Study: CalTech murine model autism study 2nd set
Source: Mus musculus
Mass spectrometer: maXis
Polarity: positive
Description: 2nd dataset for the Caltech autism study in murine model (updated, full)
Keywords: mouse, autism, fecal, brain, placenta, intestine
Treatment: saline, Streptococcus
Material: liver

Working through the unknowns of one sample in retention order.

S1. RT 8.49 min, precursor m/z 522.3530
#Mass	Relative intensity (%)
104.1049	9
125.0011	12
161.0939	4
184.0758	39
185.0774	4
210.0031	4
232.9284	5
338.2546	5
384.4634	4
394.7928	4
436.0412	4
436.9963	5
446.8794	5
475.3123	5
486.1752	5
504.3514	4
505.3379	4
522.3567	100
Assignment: Ion formula probably C26H53NO7P+.

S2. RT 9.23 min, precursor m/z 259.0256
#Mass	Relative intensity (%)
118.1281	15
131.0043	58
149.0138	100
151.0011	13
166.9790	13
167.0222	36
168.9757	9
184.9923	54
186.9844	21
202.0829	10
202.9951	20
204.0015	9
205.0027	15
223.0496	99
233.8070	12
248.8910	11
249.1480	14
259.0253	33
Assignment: Reads as metal adduct ion. Confidence 0.63.

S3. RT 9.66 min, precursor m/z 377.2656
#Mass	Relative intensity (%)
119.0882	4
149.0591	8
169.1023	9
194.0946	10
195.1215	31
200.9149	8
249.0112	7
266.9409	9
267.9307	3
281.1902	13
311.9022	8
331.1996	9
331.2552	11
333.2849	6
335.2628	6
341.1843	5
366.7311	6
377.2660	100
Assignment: Composition C21H38NaO4+; not identified further. Another ion of the same compound would help confirm this.

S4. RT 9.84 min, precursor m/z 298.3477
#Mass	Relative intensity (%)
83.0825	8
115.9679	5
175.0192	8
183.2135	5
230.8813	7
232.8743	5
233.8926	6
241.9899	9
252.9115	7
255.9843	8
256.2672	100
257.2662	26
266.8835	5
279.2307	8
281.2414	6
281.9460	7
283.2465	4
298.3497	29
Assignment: Ion formula probably C20H44N+. A better scan would help confirm this. Much of the strong signal is not assigned to this ion.

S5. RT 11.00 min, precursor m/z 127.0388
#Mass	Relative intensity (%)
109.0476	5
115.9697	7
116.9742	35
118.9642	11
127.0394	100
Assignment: Ion formula probably C6H7O3+.

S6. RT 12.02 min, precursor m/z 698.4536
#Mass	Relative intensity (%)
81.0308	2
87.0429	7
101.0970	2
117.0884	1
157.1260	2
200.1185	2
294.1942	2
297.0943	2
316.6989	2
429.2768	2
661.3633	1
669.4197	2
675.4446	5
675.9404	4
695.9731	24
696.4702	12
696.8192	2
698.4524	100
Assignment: By mass alone: 101.0970 C6H13O+. Formula: undetermined. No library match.

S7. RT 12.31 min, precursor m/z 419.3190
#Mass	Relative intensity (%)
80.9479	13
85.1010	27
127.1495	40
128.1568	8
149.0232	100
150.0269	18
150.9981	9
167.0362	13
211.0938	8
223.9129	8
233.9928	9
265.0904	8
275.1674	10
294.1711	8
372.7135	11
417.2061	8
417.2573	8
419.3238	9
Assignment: Ion formula probably C26H43O4+. Confidence 0.69.
Assigned peaks: 85.1010 = C6H13+; 127.1495 = C9H19+; 149.0232 = C8H5O3+
Possible structures for C26H42O4 [M+H]+ (probability): Diisononyl phthalate, CC(C)CCCCCCOC(=O)c1ccccc1C(=O)OCCCCCCC(C)C (0.21); none of these (0.79)

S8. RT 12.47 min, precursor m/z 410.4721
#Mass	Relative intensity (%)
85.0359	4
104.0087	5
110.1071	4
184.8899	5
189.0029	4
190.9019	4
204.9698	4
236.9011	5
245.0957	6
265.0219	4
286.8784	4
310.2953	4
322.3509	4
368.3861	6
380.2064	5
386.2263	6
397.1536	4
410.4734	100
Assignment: Ion formula probably C28H60N+.

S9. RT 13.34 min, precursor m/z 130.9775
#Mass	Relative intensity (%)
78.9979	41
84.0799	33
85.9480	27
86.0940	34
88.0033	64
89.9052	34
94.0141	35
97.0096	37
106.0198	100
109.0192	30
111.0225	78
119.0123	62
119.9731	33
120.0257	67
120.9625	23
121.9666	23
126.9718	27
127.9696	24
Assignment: Formula: undetermined. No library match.

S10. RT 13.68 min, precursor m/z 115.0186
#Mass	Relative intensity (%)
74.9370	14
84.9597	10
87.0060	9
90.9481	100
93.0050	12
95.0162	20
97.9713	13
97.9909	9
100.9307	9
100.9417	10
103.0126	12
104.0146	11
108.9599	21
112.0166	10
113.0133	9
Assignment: Reads as inorganic or metal-containing ion. Confidence 0.80.

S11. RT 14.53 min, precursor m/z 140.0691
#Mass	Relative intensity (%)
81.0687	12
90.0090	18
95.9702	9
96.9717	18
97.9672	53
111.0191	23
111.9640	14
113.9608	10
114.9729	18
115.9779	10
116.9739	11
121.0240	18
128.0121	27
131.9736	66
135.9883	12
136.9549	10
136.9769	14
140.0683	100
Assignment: Ion formula probably C5H11NNaO2+. Another ion of the same compound would help confirm this. Much of the strong signal is not assigned to this ion.
